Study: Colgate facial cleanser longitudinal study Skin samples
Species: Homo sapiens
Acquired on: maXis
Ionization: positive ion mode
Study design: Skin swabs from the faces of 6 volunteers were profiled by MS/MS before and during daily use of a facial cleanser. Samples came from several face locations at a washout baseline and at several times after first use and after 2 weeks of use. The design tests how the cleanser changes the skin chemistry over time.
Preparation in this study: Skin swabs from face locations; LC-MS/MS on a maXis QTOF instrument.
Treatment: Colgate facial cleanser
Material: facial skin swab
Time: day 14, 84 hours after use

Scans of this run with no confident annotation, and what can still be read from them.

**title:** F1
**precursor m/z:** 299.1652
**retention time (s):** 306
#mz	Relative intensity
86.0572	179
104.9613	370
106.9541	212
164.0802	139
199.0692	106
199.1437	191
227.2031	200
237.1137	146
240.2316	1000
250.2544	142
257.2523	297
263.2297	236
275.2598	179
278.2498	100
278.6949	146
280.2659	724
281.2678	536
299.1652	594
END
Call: Best ion formula, uncertain: C19H23O3+. This scan alone may not settle the call. Some main peaks are unassigned, so the spectrum may be mixed.

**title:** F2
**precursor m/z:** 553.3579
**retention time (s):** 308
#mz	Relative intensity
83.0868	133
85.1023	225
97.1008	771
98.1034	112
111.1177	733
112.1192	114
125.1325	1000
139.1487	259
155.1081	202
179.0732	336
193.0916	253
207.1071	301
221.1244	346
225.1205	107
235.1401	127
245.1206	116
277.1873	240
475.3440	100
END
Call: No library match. Formula: undetermined. By mass alone: 125.1325 C9H17+, 111.1177 C8H15+, 97.1008 C7H13+.

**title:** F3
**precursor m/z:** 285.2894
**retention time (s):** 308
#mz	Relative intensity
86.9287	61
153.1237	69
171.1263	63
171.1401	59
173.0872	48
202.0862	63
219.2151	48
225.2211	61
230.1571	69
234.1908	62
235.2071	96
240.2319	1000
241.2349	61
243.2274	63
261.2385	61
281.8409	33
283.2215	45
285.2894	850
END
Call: C17H37N2O+; most likely C17H36N2O as [M+H]+. No structure assigned.
Ranked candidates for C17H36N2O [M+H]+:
  N-[3-(Dimethylamino)propyl]dodecanamide, CCCCCCCCCCCC(=O)NCCCN(C)C 0.38
  N-[2-(dimethylamino)ethyl]tridecanamide, CCCCCCCCCCCCC(=O)NCCN(C)C 0.07
  other 0.55

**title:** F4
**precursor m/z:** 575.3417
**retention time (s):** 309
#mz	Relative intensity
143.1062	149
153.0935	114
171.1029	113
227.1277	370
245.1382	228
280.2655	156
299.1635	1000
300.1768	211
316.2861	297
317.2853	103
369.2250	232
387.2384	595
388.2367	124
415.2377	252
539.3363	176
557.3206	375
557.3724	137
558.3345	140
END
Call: Ion formula C29H51O11+; adduct and structure open. This scan alone may not settle the call.

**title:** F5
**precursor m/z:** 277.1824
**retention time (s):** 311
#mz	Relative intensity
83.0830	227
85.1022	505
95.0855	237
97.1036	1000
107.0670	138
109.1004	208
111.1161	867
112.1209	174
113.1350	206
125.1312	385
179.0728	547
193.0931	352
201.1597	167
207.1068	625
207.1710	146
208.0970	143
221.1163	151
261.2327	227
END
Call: Best ion formula, uncertain: C14H29O3S+. This scan alone may not settle the call. Some main peaks are unassigned, so the spectrum may be mixed.

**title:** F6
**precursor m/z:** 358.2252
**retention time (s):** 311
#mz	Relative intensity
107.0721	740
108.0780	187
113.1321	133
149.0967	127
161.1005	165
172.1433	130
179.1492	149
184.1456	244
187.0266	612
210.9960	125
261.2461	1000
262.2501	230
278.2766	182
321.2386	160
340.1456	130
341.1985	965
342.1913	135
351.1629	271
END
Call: Ion formula C15H36NO6S+; adduct and structure open. Likely class: Organic sulfuric acids and derivatives. This scan alone may not settle the call.

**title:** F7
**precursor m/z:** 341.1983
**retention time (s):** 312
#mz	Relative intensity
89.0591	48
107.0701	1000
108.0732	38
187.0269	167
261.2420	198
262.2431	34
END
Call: Peaks explained: 261.2420 C15H33O3+, 187.0269 C4H11O6S+, 107.0701 C4H11O3+, 89.0591 C4H9O2+. Tentatively 2-(2-undecoxyethoxy)ethyl hydrogen sulfate, CCCCCCCCCCCOCCOCCOS(=O)(=O)O or a related isomer (C15H32O6S, [M+H]+). Likely class: Organic sulfuric acids and derivatives.
Ranked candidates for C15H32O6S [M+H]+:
  2-(2-undecoxyethoxy)ethyl hydrogen sulfate, CCCCCCCCCCCOCCOCCOS(=O)(=O)O 0.59
  other 0.41

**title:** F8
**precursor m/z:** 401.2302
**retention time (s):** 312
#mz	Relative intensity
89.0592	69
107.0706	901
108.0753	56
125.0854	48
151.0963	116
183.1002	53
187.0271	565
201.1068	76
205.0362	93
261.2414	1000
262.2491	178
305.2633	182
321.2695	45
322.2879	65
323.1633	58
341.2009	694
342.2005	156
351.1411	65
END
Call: Best ion formula, uncertain: C24H33O5+. This scan alone may not settle the call. Some main peaks are unassigned, so the spectrum may be mixed.

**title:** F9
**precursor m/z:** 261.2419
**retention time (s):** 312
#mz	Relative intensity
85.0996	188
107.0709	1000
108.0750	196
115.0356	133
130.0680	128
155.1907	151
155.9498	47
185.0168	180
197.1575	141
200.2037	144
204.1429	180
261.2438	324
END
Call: Best ion formula, uncertain: C15H33O3+.

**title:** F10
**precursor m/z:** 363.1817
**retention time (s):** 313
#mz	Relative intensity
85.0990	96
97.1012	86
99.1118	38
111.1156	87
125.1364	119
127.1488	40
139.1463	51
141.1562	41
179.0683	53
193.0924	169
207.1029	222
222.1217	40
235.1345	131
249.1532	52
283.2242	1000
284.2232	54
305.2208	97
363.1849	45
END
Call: C15H32NaO6S+; most likely C15H32O6S as [M+Na]+. No structure assigned. This scan alone may not settle the call.
Ranked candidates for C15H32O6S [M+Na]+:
  2-(2-undecoxyethoxy)ethyl hydrogen sulfate, CCCCCCCCCCCOCCOCCOS(=O)(=O)O 0.18
  (3-dodecoxy-2-hydroxypropyl) hydrogen sulfate, CCCCCCCCCCCCOCC(O)COS(=O)(=O)O 0.09
  (2-dodecoxy-3-hydroxypropyl) hydrogen sulfate, CCCCCCCCCCCCOC(CO)COS(=O)(=O)O 0.03
  other 0.70

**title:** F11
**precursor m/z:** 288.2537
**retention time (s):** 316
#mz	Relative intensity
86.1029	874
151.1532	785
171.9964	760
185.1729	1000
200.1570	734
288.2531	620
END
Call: Best ion formula, uncertain: C16H34NO3+.

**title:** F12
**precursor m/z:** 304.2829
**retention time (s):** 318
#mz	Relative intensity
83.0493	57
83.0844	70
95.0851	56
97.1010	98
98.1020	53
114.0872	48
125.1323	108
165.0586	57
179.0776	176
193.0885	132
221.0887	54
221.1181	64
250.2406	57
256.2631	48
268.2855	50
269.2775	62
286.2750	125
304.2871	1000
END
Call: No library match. Formula: undetermined. By mass alone: 97.1010 C7H13+, 95.0851 C7H11+, 83.0844 C6H11+.

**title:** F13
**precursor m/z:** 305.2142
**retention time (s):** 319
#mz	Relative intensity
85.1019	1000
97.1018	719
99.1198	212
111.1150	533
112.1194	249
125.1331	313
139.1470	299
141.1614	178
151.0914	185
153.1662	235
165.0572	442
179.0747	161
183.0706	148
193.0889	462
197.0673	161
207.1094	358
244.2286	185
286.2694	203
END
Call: Best ion formula, uncertain: C16H33O3S+. This scan alone may not settle the call.

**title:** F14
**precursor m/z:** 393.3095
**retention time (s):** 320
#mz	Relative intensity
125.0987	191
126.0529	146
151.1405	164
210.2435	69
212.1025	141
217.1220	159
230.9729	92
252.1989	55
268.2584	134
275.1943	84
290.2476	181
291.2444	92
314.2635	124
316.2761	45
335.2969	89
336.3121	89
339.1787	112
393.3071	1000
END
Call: Best ion formula, uncertain: C21H42N2NaO3+. This scan alone may not settle the call.

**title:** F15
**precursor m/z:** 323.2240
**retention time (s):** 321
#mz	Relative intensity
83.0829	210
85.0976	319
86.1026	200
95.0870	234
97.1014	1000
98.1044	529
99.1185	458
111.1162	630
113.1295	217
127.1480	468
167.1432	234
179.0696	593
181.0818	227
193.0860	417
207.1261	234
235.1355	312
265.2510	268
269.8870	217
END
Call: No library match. Formula: undetermined. By mass alone: 127.1480 C9H19+, 111.1162 C8H15+, 97.1014 C7H13+.
